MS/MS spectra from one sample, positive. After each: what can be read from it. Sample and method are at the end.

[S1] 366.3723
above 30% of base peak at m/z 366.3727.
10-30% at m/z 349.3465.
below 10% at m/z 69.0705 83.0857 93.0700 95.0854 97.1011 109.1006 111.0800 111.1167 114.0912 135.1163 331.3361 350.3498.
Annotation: Likely formula C24H47NO ([M+H]+, ion C24H48NO+). Likely class: Fatty Acyls. (p = 0.92). RT 1077 s.
Peak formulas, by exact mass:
  m/z 366.3727 precursor
  m/z 349.3465 C24H45O+ (NH3 lost)
  m/z 331.3361 C24H43+ (H2O + NH3 lost)
  m/z 135.1163 C10H15+
  m/z 114.0912 C6H12NO+
  m/z 111.1167 C8H15+
  m/z 111.0800 C7H11O+
  m/z 109.1006 C8H13+
  m/z 97.1011 C7H13+
  m/z 95.0854 C7H11+
  m/z 93.0700 C7H9+
  m/z 83.0857 C6H11+
  m/z 69.0705 C5H9+

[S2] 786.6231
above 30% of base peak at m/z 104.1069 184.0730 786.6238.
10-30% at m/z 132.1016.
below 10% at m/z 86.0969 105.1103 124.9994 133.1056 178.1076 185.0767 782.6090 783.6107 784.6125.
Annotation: Small ions: 132.1016 C6H14NO2+, 104.1069 C5H14NO+, 86.0969 C5H12N+. RT 1081 s.

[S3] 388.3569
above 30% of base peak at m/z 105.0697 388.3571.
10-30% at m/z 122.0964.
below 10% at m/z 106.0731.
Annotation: Tentatively N-(2-phenylethyl)octadecanamide, CCCCCCCCCCCCCCCCCC(=O)NCCc1ccccc1 or a related isomer (C26H45NO, [M+H]+). The candidate was generated in silico. Likely class: Fatty Acyls. (p = 0.67). RT 1038 s.
Peak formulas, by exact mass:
  m/z 388.3571 precursor
  m/z 122.0964 C8H12N+
  m/z 105.0697 C8H9+
Candidates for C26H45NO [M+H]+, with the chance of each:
  N-(2-phenylethyl)octadecanamide, CCCCCCCCCCCCCCCCCC(=O)NCCc1ccccc1 (in silico) (0.67)
  other (0.33)

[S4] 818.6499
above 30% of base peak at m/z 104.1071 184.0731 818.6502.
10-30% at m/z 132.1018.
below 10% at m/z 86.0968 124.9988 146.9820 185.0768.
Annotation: Small ions: 132.1018 C6H14NO2+, 104.1071 C5H14NO+. RT 1093 s.

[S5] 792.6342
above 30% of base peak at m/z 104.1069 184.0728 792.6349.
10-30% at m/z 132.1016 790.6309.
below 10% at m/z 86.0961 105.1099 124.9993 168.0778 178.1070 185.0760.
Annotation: Small ions: 132.1016 C6H14NO2+, 104.1069 C5H14NO+. RT 1074 s.

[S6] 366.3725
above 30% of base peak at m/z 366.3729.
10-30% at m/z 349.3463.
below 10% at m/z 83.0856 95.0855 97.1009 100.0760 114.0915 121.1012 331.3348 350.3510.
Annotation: A weak lead: FA 24:1 amide, C24H47NO, [M+H]+. (p = 0.54). RT 1080 s.
Peak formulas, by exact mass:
  m/z 366.3729 precursor
  m/z 349.3463 C24H45O+ (NH3 lost)
  m/z 331.3348 C24H43+ (H2O + NH3 lost)
  m/z 121.1012 C9H13+
  m/z 114.0915 C6H12NO+
  m/z 100.0760 C5H10NO+
  m/z 97.1009 C7H13+
  m/z 95.0855 C7H11+
  m/z 83.0856 C6H11+

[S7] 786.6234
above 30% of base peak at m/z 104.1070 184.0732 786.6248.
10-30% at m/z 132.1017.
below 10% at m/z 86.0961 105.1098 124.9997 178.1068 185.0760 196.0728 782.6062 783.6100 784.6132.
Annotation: Small ions: 132.1017 C6H14NO2+, 104.1070 C5H14NO+. RT 1082 s.

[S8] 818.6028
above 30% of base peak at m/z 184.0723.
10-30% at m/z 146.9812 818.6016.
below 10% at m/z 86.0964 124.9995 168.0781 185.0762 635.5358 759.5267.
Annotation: Likely formula C48H84NO7P ([M+H]+, ion C48H85NO7P+). Likely class: Glycerophospholipids. (p = 0.88). RT 1496 s.
Peak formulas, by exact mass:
  m/z 818.6016 precursor
  m/z 184.0723 C5H15NO4P+
  m/z 86.0964 C5H12N+

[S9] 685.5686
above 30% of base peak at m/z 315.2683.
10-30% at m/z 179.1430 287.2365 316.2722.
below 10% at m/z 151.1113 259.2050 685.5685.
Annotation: Tentative formulas, best first: C39H77N2O7+ (100% of fragment height). RT 1232 s.

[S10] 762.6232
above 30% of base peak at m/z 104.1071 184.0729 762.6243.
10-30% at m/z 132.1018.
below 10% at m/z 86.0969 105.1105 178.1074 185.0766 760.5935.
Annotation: A weak lead: PC O-35:1, C43H86NO7P, [M+H]+. What was isolated is the M+2 isotope of that ion. (p = 0.52). RT 1094 s.

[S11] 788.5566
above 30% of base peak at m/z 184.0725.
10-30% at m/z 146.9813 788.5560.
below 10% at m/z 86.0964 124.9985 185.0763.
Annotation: Tentative composition C44H80NNaO7P+. This scan alone may not settle the call. (p = 0.71). RT 1497 s.
Peak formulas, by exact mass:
  m/z 788.5560 precursor
  m/z 146.9813 C2H5NaO4P+
  m/z 86.0964 C5H12N+

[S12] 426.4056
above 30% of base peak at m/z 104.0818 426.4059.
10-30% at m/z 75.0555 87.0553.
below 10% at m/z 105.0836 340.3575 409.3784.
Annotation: Tentative formulas, best first: C25H52N3O2+ (93% of fragment height). The first would be C25H51N3O2 as [M+H]+. Under C25H52N3O2+: peaks explained: 409.3784 C25H49N2O2+, 340.3575 C22H46NO+, 104.0818 C3H10N3O+, 87.0553 C3H7N2O+, 75.0555 C2H7N2O+. RT 1076 s.

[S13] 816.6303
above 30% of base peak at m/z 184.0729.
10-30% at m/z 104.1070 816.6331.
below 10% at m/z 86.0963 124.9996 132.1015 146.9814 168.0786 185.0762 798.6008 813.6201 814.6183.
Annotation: Small ions: 132.1015 C6H14NO2+, 104.1070 C5H14NO+. RT 1074 s.

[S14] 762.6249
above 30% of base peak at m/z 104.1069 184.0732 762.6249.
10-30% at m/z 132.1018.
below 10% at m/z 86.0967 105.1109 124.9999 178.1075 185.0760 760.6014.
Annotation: A weak lead: PC O-35:1, C43H86NO7P, [M+H]+. What was isolated is the M+2 isotope of that ion. (p = 0.59). RT 1092 s.

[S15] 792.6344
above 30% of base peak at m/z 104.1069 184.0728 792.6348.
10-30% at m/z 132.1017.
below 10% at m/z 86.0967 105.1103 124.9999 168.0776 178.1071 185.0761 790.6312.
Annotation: Small ions: 132.1017 C6H14NO2+, 104.1069 C5H14NO+. RT 1075 s.

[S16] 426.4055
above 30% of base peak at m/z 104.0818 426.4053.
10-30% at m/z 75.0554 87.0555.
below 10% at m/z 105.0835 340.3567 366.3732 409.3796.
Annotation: Tentative formulas, best first: C25H52N3O2+ (94% of fragment height). The first would be C25H51N3O2 as [M+H]+. Under C25H52N3O2+: assigned ions: 409.3796 C25H49N2O2+, 340.3567 C22H46NO+, 104.0818 C3H10N3O+, 87.0555 C3H7N2O+, 75.0554 C2H7N2O+. RT 1077 s.

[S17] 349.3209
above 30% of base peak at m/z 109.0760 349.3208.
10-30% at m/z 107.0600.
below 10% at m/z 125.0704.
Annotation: Tentative composition C22H41N2O+. (p = 0.61). RT 1074 s.
Peak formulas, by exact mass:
  m/z 349.3208 precursor
  m/z 125.0704 C6H9N2O+
  m/z 109.0760 C6H9N2+
  m/z 107.0600 C6H7N2+

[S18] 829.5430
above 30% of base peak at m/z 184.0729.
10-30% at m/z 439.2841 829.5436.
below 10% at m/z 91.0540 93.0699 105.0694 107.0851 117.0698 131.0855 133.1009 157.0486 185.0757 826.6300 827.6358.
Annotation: Small ions: 131.0855 C10H11+, 91.0540 C7H7+. RT 1030 s.

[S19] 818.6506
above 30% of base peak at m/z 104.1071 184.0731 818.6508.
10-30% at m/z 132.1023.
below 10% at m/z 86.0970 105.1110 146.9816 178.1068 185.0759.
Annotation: Small ions: 132.1023 C6H14NO2+, 104.1071 C5H14NO+. RT 1091 s.

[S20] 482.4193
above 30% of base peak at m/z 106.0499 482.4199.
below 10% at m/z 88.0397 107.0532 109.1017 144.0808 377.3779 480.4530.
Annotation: Tentative composition C29H56NO4+. Likely class: Carboxylic acids and derivatives. (p = 0.89). RT 1070 s.
Peak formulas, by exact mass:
  m/z 482.4199 precursor
  m/z 377.3779 C26H49O+
  m/z 144.0808 C10H10N+
  m/z 106.0499 C3H8NO3+
  m/z 88.0397 C3H6NO2+

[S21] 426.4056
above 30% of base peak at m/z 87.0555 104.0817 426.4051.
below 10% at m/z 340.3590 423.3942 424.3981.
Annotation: Small ions: 104.0817 C3H10N3O+, 87.0555 C3H7N2O+. RT 1044 s.

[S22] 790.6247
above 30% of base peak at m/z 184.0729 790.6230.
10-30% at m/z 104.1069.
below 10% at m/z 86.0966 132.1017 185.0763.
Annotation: Small ions: 132.1017 C6H14NO2+, 104.1069 C5H14NO+. RT 1053 s.

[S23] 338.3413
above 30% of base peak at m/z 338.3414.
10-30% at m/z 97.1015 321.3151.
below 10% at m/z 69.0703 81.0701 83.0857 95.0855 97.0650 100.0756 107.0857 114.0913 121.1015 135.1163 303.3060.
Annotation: Likely formula C22H43NO ([M+H]+, ion C22H44NO+). Likely class: Fatty Acyls. (p = 0.94). RT 1082 s.
Peak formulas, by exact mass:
  m/z 338.3414 precursor
  m/z 321.3151 C22H41O+ (NH3 lost)
  m/z 135.1163 C10H15+
  m/z 121.1015 C9H13+
  m/z 114.0913 C6H12NO+
  m/z 107.0857 C8H11+
  m/z 100.0756 C5H10NO+
  m/z 97.1015 C7H13+
  m/z 97.0650 C6H9O+
  m/z 95.0855 C7H11+
  m/z 83.0857 C6H11+
  m/z 81.0701 C6H9+
  m/z 69.0703 C5H9+

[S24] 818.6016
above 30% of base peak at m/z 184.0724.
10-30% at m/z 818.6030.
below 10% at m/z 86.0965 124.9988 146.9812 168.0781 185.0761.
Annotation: Likely formula C48H84NO7P ([M+H]+, ion C48H85NO7P+). Likely class: Glycerophospholipids. (p = 0.88). RT 1494 s.
Peak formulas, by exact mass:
  m/z 818.6030 precursor
  m/z 184.0724 C5H15NO4P+
  m/z 86.0965 C5H12N+

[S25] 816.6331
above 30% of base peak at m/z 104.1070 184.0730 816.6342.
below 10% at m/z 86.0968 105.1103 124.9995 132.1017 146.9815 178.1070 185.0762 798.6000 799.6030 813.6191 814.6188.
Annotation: Small ions: 132.1017 C6H14NO2+, 104.1070 C5H14NO+. RT 1072 s.

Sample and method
Organism: Callyspongia (sponge)
Sample metadata: material: frozen sponge tissue; extract: dichloromethane-methanol (1:1); setting: Solomon Islands; method: C18 reversed phase, positive ESI, Bruker ImpactII Qq-TOF
Dataset: Mass spec data for marine sponges of disparate phylogeny
Repository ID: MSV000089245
